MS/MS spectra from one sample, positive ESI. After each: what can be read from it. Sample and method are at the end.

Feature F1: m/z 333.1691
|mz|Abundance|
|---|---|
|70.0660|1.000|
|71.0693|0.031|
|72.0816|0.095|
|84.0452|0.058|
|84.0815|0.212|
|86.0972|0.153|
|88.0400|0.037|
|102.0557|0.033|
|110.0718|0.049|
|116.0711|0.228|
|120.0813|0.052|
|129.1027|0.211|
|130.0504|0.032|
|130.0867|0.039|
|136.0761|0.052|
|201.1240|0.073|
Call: Small ions: 120.0813 C8H10N+, 116.0711 C5H10NO2+, 86.0972 C5H12N+, 84.0815 C5H10N+, 84.0452 C4H6NO+, 72.0816 C4H10N+, 70.0660 C4H8N+. Often a marker: 84.0815 (lysine or pipecolate immonium), 70.0660 (proline immonium); isomers are possible. tR 8.0 min.

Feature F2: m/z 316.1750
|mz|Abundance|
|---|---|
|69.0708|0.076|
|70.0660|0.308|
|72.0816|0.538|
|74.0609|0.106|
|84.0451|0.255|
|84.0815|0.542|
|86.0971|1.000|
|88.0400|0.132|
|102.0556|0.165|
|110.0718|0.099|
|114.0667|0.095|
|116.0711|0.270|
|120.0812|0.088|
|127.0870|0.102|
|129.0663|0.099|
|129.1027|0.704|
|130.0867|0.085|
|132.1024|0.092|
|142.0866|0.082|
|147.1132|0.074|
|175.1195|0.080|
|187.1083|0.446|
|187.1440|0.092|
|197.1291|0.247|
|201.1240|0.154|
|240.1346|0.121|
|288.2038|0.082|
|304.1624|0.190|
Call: Small ions: 147.1132 C6H15N2O2+, 129.0663 C5H9N2O2+, 120.0812 C8H10N+, 116.0711 C5H10NO2+, 114.0667 C4H8N3O+, 110.0718 C5H8N3+, 102.0556 C4H8NO2+, 88.0400 C3H6NO2+, 86.0971 C5H12N+, 84.0815 C5H10N+, 84.0451 C4H6NO+, 74.0609 C3H8NO+, 72.0816 C4H10N+, 70.0660 C4H8N+, 69.0708 C5H9+. Often a marker: 86.0971 (leucine or isoleucine immonium), 84.0815 (lysine or pipecolate immonium), 84.0451 (glutamate or glutamine fragment); isomers are possible. tR 7.9 min.

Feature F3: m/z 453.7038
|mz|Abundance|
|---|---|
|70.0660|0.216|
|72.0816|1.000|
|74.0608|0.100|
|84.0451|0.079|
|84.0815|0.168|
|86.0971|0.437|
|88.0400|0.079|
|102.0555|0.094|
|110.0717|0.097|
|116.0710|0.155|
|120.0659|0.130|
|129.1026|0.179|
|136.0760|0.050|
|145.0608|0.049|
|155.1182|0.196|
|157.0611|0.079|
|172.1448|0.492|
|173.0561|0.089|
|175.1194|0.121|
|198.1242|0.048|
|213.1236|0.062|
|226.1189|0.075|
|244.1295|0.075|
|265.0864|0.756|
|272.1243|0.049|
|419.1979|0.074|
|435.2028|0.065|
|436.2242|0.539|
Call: Small ions: 173.0561 C6H9N2O4+, 172.1448 C8H18N3O+, 157.0611 C6H9N2O3+, 120.0659 C4H10NO3+, 116.0710 C5H10NO2+, 110.0717 C5H8N3+, 102.0555 C4H8NO2+, 88.0400 C3H6NO2+, 86.0971 C5H12N+, 84.0815 C5H10N+, 84.0451 C4H6NO+, 74.0608 C3H8NO+, 72.0816 C4H10N+, 70.0660 C4H8N+. Often a marker: 86.0971 (leucine or isoleucine immonium), 84.0815 (lysine or pipecolate immonium), 70.0660 (proline immonium); isomers are possible. tR 7.9 min.

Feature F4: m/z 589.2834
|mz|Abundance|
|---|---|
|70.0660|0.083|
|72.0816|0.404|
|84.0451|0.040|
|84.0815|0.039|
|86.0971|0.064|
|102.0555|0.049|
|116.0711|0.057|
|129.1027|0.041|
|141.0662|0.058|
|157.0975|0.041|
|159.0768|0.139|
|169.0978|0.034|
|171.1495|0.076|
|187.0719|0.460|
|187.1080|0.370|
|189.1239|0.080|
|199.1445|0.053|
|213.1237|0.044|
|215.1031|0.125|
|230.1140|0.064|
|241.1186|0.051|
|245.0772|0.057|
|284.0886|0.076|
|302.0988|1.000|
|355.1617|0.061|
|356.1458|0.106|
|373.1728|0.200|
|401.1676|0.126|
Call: Small ions: 159.0768 C6H11N2O3+, 141.0662 C6H9N2O2+, 116.0711 C5H10NO2+, 86.0971 C5H12N+, 72.0816 C4H10N+, 70.0660 C4H8N+. tR 8.0 min.

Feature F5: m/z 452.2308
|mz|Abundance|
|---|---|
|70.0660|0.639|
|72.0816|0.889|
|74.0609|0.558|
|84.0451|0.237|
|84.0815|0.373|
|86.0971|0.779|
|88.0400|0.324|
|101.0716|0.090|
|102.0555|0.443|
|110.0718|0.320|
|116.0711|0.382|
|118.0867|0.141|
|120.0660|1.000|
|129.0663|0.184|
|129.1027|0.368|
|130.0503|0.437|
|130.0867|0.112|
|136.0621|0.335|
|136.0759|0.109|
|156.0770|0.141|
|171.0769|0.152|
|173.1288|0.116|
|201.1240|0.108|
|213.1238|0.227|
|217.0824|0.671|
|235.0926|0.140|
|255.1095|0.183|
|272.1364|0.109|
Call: Small ions: 171.0769 C7H11N2O3+, 156.0770 C6H10N3O2+, 130.0503 C5H8NO3+, 129.0663 C5H9N2O2+, 120.0660 C4H10NO3+, 118.0867 C5H12NO2+, 116.0711 C5H10NO2+, 110.0718 C5H8N3+, 102.0555 C4H8NO2+, 101.0716 C4H9N2O+, 88.0400 C3H6NO2+, 86.0971 C5H12N+, 84.0815 C5H10N+, 84.0451 C4H6NO+, 74.0609 C3H8NO+, 72.0816 C4H10N+, 70.0660 C4H8N+. Often a marker: 110.0718 (histidine immonium), 86.0971 (leucine or isoleucine immonium), 84.0815 (lysine or pipecolate immonium); isomers are possible. tR 7.9 min.

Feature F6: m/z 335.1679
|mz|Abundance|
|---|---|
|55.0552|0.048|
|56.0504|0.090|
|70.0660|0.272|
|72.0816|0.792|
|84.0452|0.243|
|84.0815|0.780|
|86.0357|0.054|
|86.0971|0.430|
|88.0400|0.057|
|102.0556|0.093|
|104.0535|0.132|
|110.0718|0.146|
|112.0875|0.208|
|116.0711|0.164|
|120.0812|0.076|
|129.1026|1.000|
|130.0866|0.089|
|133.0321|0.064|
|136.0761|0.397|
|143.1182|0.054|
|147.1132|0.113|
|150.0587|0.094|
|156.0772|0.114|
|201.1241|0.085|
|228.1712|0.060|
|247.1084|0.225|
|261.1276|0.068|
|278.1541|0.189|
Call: Tentative formulas, best first: C11H23N6O6+ 0.12. Small ions: 156.0772 C6H10N3O2+, 147.1132 C6H15N2O2+, 120.0812 C8H10N+, 116.0711 C5H10NO2+, 112.0875 C5H10N3+, 110.0718 C5H8N3+, 102.0556 C4H8NO2+, 88.0400 C3H6NO2+, 86.0971 C5H12N+, 84.0815 C5H10N+, 84.0452 C4H6NO+, 72.0816 C4H10N+, 70.0660 C4H8N+, 56.0504 C3H6N+. Often a marker: 86.0971 (leucine or isoleucine immonium), 84.0815 (lysine or pipecolate immonium), 84.0452 (glutamate or glutamine fragment); isomers are possible. tR 8.0 min.

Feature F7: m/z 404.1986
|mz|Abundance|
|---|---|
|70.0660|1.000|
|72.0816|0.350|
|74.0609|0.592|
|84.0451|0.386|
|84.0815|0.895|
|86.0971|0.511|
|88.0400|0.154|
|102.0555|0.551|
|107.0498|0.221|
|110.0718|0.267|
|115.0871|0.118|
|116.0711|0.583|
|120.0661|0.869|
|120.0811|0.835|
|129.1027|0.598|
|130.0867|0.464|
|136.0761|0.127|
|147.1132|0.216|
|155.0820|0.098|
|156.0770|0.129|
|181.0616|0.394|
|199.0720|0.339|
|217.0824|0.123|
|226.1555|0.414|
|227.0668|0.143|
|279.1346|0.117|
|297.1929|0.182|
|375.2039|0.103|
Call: Small ions: 156.0770 C6H10N3O2+, 147.1132 C6H15N2O2+, 120.0811 C8H10N+, 120.0661 C4H10NO3+, 116.0711 C5H10NO2+, 115.0871 C5H11N2O+, 110.0718 C5H8N3+, 107.0498 C7H7O+, 102.0555 C4H8NO2+, 88.0400 C3H6NO2+, 86.0971 C5H12N+, 84.0815 C5H10N+, 84.0451 C4H6NO+, 74.0609 C3H8NO+, 72.0816 C4H10N+, 70.0660 C4H8N+. Often a marker: 120.0811 (phenylalanine immonium), 110.0718 (histidine immonium), 86.0971 (leucine or isoleucine immonium); isomers are possible. tR 7.9 min.

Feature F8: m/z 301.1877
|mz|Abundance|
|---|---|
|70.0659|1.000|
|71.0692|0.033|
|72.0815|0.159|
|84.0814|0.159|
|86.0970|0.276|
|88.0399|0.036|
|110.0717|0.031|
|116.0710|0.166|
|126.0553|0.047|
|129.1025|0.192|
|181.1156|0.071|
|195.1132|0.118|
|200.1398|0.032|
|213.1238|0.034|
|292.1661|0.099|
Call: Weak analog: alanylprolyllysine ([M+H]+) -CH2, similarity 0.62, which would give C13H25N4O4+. Tentative formulas, best first: C13H25N4O4+ 0.29. Small ions: 116.0710 C5H10NO2+, 86.0970 C5H12N+, 84.0814 C5H10N+, 72.0815 C4H10N+, 70.0659 C4H8N+. Often a marker: 86.0970 (leucine or isoleucine immonium), 84.0814 (lysine or pipecolate immonium), 70.0659 (proline immonium); isomers are possible. tR 7.9 min.

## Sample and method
Organism or sample type: Mus musculus
MS platform: Q-Exactive
Preparation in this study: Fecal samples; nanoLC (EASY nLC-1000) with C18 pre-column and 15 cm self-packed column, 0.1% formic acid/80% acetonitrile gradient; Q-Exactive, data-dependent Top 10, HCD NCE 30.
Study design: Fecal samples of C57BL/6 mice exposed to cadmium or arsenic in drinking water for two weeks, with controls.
Sample metadata: material: feces; method: nanoLC Q-Exactive positive DDA; time: 2 weeks exposure; medium: drinking water; strain: C57BL/6
Dataset: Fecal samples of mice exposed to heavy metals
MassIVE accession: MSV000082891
